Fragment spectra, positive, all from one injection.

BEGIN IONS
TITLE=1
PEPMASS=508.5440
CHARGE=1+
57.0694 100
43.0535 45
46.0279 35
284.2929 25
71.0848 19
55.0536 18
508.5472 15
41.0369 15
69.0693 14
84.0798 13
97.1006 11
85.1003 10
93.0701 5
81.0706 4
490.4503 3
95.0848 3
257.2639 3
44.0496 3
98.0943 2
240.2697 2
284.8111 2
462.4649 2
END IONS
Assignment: C34H70NO+; most likely C34H69NO as [M+H]+. No structure assigned. Retention 8.9 min.
Annotated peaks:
- 508.5472 precursor
- 284.2929 C18H38NO+
- 97.1006 C7H13+
- 93.0701 C7H9+
- 85.1003 C6H13+
- 84.0798 C5H10N+
- 71.0848 C5H11+
- 69.0693 C5H9+
- 57.0694 C4H9+
- 55.0536 C4H7+
- 46.0279 CH4NO+
- 43.0535 C3H7+

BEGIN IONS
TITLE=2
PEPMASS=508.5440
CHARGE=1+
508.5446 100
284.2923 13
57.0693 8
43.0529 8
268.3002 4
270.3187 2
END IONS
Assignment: Best ion formula, uncertain: C34H70NO+. A better scan would help confirm this. Retention 9.0 min.

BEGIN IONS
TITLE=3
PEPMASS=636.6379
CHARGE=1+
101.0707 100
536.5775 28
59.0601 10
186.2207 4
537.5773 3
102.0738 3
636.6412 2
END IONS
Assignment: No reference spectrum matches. Tentative formulas, best first: C40H82N3O2+ 0.35. Small ions: 101.0707 C4H9N2O+, 59.0601 C2H7N2+. Retention 9.1 min.

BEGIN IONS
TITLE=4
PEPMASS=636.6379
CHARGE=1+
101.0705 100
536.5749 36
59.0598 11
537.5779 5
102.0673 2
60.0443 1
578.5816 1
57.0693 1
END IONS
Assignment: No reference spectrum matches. Tentative formulas, best first: C40H82N3O2+ 0.27. Small ions: 101.0705 C4H9N2O+, 59.0598 C2H7N2+. Retention 9.1 min.

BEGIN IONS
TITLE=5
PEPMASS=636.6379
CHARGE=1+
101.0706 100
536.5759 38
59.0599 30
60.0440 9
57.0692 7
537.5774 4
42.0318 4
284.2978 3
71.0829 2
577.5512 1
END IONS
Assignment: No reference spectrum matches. Tentative formulas, best first: C40H82N3O2+ 0.12. Small ions: 101.0706 C4H9N2O+, 60.0440 C2H6NO+, 59.0599 C2H7N2+, 57.0692 C4H9+. Retention 9.1 min.

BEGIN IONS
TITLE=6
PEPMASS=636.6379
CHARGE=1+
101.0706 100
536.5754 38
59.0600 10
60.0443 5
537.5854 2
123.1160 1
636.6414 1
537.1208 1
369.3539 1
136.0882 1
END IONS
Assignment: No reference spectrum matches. Tentative formulas, best first: C40H82N3O2+ 0.25. Small ions: 101.0706 C4H9N2O+, 60.0443 C2H6NO+, 59.0600 C2H7N2+. Retention 9.2 min.

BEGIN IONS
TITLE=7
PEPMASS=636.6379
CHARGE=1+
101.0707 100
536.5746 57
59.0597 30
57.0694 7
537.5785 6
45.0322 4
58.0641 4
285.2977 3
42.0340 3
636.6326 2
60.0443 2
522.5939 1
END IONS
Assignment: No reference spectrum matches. Tentative formulas, best first: C40H82N3O2+ 0.09. Small ions: 101.0707 C4H9N2O+, 59.0597 C2H7N2+, 57.0694 C4H9+. Retention 9.2 min.

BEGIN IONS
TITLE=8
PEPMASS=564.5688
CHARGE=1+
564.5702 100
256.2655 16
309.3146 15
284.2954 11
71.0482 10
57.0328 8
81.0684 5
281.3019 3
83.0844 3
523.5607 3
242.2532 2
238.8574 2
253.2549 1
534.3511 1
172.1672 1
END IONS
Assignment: Best ion formula, uncertain: C37H74NO2+. Retention 9.2 min.
Annotated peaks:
- 564.5702 precursor
- 309.3146 C21H41O+
- 284.2954 C18H38NO+
- 83.0844 C6H11+
- 71.0482 C4H7O+
- 57.0328 C3H5O+
Ranked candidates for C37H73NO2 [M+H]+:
- 0.16 N-[(E)-4-hydroxynonadec-5-en-3-yl]octadecanamide, CCCCCCCCCCCCCC=CC(O)C(CC)NC(=O)CCCCCCCCCCCCCCCCC
- 0.13 CCCCCCCCCCCCCCC(=O)NC(CC)C(O)CCCCCCCCCC1CC1CCCCCC
- 0.71 other

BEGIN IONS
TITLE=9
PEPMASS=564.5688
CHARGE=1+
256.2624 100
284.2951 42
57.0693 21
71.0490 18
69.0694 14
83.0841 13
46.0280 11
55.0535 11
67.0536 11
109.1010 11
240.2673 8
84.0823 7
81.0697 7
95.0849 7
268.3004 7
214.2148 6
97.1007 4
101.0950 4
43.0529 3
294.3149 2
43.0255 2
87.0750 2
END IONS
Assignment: Best ion formula, uncertain: C37H74NO2+. A better scan would help confirm this. Retention 9.2 min.
Annotated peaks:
- 284.2951 C18H38NO+
- 268.3004 C18H38N+
- 256.2624 C16H34NO+
- 240.2673 C16H34N+
- 214.2148 C13H28NO+
- 109.1010 C8H13+
- 95.0849 C7H11+
- 81.0697 C6H9+
- 71.0490 C4H7O+
- 69.0694 C5H9+
- 67.0536 C5H7+
- 57.0693 C4H9+
- 55.0535 C4H7+
- 46.0280 CH4NO+

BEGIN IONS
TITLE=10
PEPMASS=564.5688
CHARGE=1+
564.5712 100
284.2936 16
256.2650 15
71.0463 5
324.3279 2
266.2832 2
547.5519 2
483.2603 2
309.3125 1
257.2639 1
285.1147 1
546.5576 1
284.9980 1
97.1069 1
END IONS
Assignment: Best ion formula, uncertain: C37H74NO2+. Retention 9.2 min.
Annotated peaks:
- 564.5712 precursor
- 546.5576 C37H72NO+ loss of H2O
- 324.3279 C21H42NO+
- 284.2936 C18H38NO+
- 266.2832 C18H36N+
- 256.2650 C16H34NO+

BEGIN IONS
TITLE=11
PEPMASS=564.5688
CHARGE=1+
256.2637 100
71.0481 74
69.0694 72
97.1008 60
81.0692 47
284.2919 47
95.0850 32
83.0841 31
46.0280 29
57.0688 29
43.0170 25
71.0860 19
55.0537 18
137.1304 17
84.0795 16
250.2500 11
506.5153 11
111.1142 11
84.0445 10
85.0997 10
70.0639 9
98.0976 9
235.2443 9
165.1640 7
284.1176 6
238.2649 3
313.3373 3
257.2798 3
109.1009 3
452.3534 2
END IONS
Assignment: Best ion formula, uncertain: C37H74NO2+. A better scan would help confirm this. Retention 9.2 min.
Annotated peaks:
- 256.2637 C16H34NO+
- 165.1640 C12H21+
- 97.1008 C7H13+
- 95.0850 C7H11+
- 84.0445 C4H6NO+
- 81.0692 C6H9+
- 71.0860 C5H11+
- 71.0481 C4H7O+
- 70.0639 C4H8N+
- 69.0694 C5H9+
- 57.0688 C4H9+
- 55.0537 C4H7+
- 46.0280 CH4NO+
- 43.0170 C2H3O+

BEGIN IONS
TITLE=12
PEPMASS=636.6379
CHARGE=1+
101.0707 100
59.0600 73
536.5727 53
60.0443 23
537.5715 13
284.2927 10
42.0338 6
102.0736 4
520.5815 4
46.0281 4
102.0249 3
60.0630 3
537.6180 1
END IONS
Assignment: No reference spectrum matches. Tentative formulas, best first: C40H82N3O2+ 0.10. Small ions: 101.0707 C4H9N2O+, 60.0443 C2H6NO+, 59.0600 C2H7N2+, 42.0338 C2H4N+. Retention 9.2 min.

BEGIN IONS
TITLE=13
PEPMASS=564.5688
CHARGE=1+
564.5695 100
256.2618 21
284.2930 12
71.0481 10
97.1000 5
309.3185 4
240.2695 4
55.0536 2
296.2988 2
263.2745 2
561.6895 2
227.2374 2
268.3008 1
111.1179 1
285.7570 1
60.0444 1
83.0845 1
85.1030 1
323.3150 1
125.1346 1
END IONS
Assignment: Best ion formula, uncertain: C37H74NO2+. Retention 9.3 min.
Annotated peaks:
- 564.5695 precursor
- 284.2930 C18H38NO+
- 268.3008 C18H38N+
- 263.2745 C19H35+
- 256.2618 C16H34NO+
- 240.2695 C16H34N+
- 227.2374 C15H31O+
- 97.1000 C7H13+
- 71.0481 C4H7O+
- 60.0444 C2H6NO+
- 55.0536 C4H7+

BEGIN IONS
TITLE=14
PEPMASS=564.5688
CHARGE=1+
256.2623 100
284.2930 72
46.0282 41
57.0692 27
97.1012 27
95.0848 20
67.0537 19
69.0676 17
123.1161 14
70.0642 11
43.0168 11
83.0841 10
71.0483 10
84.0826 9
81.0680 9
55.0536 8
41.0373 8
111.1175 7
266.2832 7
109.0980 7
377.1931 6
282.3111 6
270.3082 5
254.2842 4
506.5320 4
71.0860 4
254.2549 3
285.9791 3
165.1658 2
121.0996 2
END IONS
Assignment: Best ion formula, uncertain: C37H74NO2+. A better scan would help confirm this. Retention 9.3 min.
Annotated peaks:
- 506.5320 C34H68NO+ loss of C3H6O
- 284.2930 C18H38NO+
- 266.2832 C18H36N+
- 256.2623 C16H34NO+
- 254.2842 C17H36N+
- 123.1161 C9H15+
- 111.1175 C8H15+
- 97.1012 C7H13+
- 95.0848 C7H11+
- 71.0483 C4H7O+
- 70.0642 C4H8N+
- 67.0537 C5H7+
- 57.0692 C4H9+
- 55.0536 C4H7+
- 46.0282 CH4NO+
- 43.0168 C2H3O+

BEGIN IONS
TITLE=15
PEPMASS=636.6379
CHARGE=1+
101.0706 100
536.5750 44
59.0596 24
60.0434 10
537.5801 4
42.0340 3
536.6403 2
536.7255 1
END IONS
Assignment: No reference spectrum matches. Tentative formulas, best first: C40H82N3O2+ 0.08. Small ions: 101.0706 C4H9N2O+, 60.0434 C2H6NO+, 59.0596 C2H7N2+. Retention 9.3 min.

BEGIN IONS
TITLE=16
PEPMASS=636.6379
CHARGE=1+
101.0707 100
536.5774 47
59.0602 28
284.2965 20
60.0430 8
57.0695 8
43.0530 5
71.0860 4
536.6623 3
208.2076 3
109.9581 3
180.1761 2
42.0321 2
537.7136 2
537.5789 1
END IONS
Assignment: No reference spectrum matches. Tentative formulas, best first: C40H82N3O2+ 0.13. Small ions: 101.0707 C4H9N2O+, 59.0602 C2H7N2+, 57.0695 C4H9+. Retention 9.3 min.

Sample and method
Organism or sample type: Phaeobacter piscinae
Mass spectrometer: 6540 Q-TOF LC/MS
Study design: Phaeobacter piscinae S26 wild type was compared with a TDA-deficient tdaB deletion mutant grown stagnant in IOCG medium. Metabolomes were sampled at 17 h (exponential) and 72 h (stationary) to see how loss of TDA changes the secondary metabolome.
Sample: strain: S26; genotype: tdaB deletion mutant; genome: PRJNA266107; time: 72 h
Title: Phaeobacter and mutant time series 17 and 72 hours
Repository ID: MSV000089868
